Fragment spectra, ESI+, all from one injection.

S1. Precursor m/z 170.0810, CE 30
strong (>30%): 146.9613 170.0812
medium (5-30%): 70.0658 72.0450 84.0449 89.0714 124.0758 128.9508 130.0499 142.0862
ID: Best ion formula, uncertain: C8H12NO3+. Retention 373 s.
Fragment ions: 70.0658 C4H8N+; 72.0450 C3H6NO+ (loss of C5H6O2); 84.0449 C4H6NO+ (loss of C4H6O2); 124.0758 C7H10NO+ (loss of CH2O2); 130.0499 C5H8NO3+ (loss of C3H4); 142.0862 C7H12NO2+ (loss of CO); 170.0812 precursor

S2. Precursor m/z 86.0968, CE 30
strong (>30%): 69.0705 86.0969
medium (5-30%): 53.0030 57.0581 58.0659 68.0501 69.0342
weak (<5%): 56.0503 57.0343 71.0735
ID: Ion C5H12N+, likely [M+H]+ of C5H11N; structure open. Retention 373 s.
Fragment ions: 56.0503 C3H6N+ (loss of C2H6); 58.0659 C3H8N+ (loss of C2H4); 69.0705 C5H9+ (loss of NH3); 86.0969 precursor
Structure candidates for C5H11N [M+H]+, most likely first: pentan-3-imine, CCC(=N)CC (6%); pentan-2-imine, CCCC(C)=N (4%); none of these (90%)

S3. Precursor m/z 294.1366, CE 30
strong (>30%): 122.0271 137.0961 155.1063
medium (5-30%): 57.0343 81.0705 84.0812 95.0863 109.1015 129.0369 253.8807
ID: Candidate ion formulas, none certain: C12H24NO5S+ (score 0.80, explains 79%). The first would be C12H23NO5S as [M+H]+. Under C12H24NO5S+: main product ions: 155.1063 C9H15O2+, 137.0961 C9H13O+, 129.0369 C6H9OS+, 122.0271 C3H8NO2S+, 109.1015 C8H13+, 95.0863 C7H11+, 84.0812 C5H10N+, 81.0705 C6H9+, 57.0343 C3H5O+. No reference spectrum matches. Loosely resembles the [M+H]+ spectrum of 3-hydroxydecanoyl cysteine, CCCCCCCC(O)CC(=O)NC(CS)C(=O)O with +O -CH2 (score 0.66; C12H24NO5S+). Retention 373 s.

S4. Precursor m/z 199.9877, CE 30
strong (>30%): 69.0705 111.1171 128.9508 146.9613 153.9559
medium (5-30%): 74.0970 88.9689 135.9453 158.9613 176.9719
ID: Reads as iron adduct ion (FeC5H8N2O3+). Retention 374 s.

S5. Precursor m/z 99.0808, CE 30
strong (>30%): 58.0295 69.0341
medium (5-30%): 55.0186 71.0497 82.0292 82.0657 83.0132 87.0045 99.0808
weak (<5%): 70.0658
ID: Best ion formula, uncertain: C6H11O+. The spectrum may be mixed. Retention 374 s.

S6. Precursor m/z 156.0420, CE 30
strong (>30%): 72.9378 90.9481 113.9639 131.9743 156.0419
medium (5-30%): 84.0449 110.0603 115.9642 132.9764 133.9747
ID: Low-mass fragments fit 84.0449 C4H6NO+. No formula scored well. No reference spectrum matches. The spectrum may be mixed. Retention 374 s.

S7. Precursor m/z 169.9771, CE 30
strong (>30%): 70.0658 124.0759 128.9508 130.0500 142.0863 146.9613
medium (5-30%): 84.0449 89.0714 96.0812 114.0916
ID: Reads as iron adduct ion (FeC4H6N2O2+). The spectrum may be mixed. Retention 374 s.

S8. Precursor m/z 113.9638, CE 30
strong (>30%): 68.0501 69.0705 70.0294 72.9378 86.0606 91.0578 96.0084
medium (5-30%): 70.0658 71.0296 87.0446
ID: No formula scored well. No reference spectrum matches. The spectrum may be mixed. Retention 374 s.

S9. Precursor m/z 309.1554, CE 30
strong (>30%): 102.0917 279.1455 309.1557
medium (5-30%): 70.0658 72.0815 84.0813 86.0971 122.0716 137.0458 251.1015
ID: Best ion formula, uncertain: C14H21N4O4+. Retention 375 s.
Fragment ions: 70.0658 C4H8N+; 72.0815 C4H10N+; 84.0813 C5H10N+; 86.0971 C5H12N+; 102.0917 C5H12NO+; 122.0716 C6H8N3+; 137.0458 C5H5N4O+; 279.1455 C13H19N4O3+ (loss of CH2O); 309.1557 precursor

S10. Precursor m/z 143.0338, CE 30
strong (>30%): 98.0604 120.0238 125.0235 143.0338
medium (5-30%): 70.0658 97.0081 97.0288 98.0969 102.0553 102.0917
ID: Mass differences fit H2O to 125.0235, CH2O2 to 97.0288. Low-mass fragments fit 125.0235 C6H5O3+, 97.0288 C5H5O2+. No formula scored well. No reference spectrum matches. Retention 375 s.

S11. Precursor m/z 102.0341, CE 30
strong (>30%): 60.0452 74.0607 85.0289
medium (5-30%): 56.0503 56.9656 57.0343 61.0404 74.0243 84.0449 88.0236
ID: No formula scored well. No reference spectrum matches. The spectrum may be mixed. Retention 375 s.

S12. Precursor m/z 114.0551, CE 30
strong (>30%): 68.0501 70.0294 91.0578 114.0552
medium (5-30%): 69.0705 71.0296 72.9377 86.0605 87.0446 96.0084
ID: Ion C5H8NO2+, likely [M+H]+ of C5H7NO2; structure open. The spectrum may be mixed. Retention 375 s.

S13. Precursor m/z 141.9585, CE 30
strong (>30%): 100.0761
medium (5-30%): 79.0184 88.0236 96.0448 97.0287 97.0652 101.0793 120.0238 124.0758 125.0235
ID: No formula scored well. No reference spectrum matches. The spectrum may be mixed. Retention 375 s.

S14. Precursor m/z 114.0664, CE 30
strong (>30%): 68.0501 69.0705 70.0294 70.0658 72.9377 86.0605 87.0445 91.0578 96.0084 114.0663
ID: Best ion formula, uncertain: C4H8N3O+. The call may need more than this one scan. The spectrum may be mixed. Retention 375 s.

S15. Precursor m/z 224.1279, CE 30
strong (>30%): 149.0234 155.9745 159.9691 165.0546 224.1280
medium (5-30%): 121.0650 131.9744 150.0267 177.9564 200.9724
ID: Best ion formula, uncertain: C12H18NO3+. Much of the strong signal is not assigned to this ion. Retention 376 s.

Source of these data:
Sample origin: Mus musculus
Mass spectrometer: Thermo Q Exactive Orbitrap
Sample: method: positive mode; treatment: sham surgery; material: kidney; strain: C57BL/6; time: day 21 after surgery; chromatography: Reversed phase; ACQUITY UPLC® HSS T3 column
Title: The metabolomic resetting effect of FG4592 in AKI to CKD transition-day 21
